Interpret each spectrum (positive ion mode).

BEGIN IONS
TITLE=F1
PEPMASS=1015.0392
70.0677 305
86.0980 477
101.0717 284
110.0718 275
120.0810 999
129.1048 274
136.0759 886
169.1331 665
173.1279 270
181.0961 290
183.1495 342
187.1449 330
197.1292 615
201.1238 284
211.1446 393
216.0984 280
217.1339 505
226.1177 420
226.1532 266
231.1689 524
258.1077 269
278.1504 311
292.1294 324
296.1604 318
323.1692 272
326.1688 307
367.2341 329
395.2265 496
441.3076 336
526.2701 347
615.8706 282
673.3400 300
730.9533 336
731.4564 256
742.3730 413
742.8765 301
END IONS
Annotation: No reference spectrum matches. No confident formula. Low-mass fragments fit 136.0759 C8H10NO+, 120.0810 C8H10N+, 101.0717 C4H9N2O+. Commonly read as 136.0759 (tyrosine immonium), 120.0810 (phenylalanine immonium), though other structures fit. It comes off at 312 s.

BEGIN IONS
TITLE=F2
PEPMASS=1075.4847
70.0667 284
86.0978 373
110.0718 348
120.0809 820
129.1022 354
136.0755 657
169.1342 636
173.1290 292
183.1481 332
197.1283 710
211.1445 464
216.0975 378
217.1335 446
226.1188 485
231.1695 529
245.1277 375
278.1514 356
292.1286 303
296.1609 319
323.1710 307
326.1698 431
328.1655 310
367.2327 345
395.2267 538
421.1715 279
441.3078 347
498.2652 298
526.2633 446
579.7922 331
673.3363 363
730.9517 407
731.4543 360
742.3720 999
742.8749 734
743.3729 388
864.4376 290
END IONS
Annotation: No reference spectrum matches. No confident formula. Low-mass fragments fit 173.1290 C8H17N2O2+, 169.1342 C9H17N2O+, 129.1022 C6H13N2O+, 120.0809 C8H10N+. Commonly read as 120.0809 (phenylalanine immonium), though other structures fit. It comes off at 315 s.

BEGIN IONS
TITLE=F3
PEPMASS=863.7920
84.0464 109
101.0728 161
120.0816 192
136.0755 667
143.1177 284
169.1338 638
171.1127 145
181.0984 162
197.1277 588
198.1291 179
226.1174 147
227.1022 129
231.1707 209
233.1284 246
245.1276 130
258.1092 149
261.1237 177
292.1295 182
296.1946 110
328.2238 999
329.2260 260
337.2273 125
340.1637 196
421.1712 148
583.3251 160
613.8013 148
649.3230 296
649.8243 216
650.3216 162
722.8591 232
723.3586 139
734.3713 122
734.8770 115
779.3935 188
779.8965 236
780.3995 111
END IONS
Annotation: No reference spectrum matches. No confident formula. Low-mass fragments fit 169.1338 C9H17N2O+, 120.0816 C8H10N+. Commonly read as 120.0816 (phenylalanine immonium), though other structures fit. It comes off at 298 s.

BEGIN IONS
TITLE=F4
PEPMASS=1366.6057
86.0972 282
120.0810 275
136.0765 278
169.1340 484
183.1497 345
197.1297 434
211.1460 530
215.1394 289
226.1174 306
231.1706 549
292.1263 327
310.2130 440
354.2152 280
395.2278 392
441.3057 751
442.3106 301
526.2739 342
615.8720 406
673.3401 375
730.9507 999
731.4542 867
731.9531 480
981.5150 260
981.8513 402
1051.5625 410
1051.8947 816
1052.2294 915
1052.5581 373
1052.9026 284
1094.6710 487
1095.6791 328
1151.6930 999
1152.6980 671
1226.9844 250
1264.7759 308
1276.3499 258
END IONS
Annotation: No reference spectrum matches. No confident formula. Low-mass fragments fit 169.1340 C9H17N2O+, 136.0765 C8H10NO+, 120.0810 C8H10N+, 86.0972 C5H12N+. Commonly read as 136.0765 (tyrosine immonium), 120.0810 (phenylalanine immonium), 86.0972 (leucine or isoleucine immonium), though other structures fit. It comes off at 320 s.

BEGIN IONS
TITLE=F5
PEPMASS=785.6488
146.9843 21
184.0730 999 C5H15NO4P+
185.0750 42
599.5004 27
601.5185 122
602.5256 38
603.5300 100
604.5347 27
605.5567 56
728.5239 27
782.5717 27
783.5851 26
END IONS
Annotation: Probably SM 40:2;O2, C45H89N2O6P, as [M+H]+. It comes off at 558 s.

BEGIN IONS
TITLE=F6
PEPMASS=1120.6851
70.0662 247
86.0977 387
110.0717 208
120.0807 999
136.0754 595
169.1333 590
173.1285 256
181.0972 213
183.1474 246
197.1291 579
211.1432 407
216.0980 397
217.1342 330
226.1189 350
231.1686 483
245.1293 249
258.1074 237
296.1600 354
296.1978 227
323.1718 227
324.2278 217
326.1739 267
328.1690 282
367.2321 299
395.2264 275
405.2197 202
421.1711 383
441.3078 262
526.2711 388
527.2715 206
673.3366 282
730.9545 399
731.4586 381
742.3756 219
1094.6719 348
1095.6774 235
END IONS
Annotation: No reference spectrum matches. No confident formula. Low-mass fragments fit 120.0807 C8H10N+, 110.0717 C5H8N3+. Commonly read as 120.0807 (phenylalanine immonium), 110.0717 (histidine immonium), though other structures fit. It comes off at 314 s.

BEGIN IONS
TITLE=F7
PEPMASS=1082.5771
70.0675 356
86.0972 512 C5H12N+
110.0724 552
120.0804 999 C8H10N+
129.1015 322
136.0757 984 C8H10NO+
169.1329 858
183.1500 534
197.1285 836
211.1429 552
217.1338 482
226.1195 517 C12H18O4+•
226.1543 277
231.1698 595
245.1284 349
251.1494 911 C11H23O6+
258.1072 377
278.1504 303
292.1300 321 C16H20O5+•
296.1617 387 C16H24O5+•
296.1970 294
340.1610 418 C13H26NO9+
363.1782 289
364.2349 695 C17H34NO7+
367.2340 449 C17H35O8+
395.2229 379 C25H31O4+
421.1708 302 C18H29O11+
441.3077 330 C21H45O9+
453.2481 277 C24H37O8+
526.2682 354
615.8679 318
638.3517 331
673.3346 300
730.9512 438
731.4485 360 C37H65NO13+•
1032.6106 292
END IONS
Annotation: Ion formula probably C51H88NO23+. This ion alone may not settle the call. It comes off at 314 s.

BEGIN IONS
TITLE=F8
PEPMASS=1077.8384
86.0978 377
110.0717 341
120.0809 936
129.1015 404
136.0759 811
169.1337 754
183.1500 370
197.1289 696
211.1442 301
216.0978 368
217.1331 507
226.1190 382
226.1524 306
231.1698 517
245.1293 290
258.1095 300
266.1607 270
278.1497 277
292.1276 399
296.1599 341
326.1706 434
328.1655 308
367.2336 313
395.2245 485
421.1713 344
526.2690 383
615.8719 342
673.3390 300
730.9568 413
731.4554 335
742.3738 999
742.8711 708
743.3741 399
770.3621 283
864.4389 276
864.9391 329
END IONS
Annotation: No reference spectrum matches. No confident formula. Low-mass fragments fit 169.1337 C9H17N2O+, 136.0759 C8H10NO+, 120.0809 C8H10N+, 110.0717 C5H8N3+. Commonly read as 136.0759 (tyrosine immonium), 120.0809 (phenylalanine immonium), 110.0717 (histidine immonium), though other structures fit. It comes off at 313 s.

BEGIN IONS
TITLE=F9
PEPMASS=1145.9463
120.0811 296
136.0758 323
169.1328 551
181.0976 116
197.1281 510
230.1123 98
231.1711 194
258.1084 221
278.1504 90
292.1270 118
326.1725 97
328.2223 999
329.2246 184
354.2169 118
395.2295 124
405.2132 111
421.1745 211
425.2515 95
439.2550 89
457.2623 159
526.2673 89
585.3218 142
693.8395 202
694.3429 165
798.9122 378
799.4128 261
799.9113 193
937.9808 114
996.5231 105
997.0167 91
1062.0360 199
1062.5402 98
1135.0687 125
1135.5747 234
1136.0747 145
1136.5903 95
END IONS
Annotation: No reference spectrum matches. No confident formula. Low-mass fragments fit 136.0758 C8H10NO+, 120.0811 C8H10N+. Commonly read as 136.0758 (tyrosine immonium), 120.0811 (phenylalanine immonium), though other structures fit. It comes off at 300 s.

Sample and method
Source given for the study: food metagenome
Mass spectrometer: maXis
Method: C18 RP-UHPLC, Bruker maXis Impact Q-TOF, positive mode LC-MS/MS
Extract: ethanol
Material: food and beverage
Data set: Global Foodomics dataset 3500
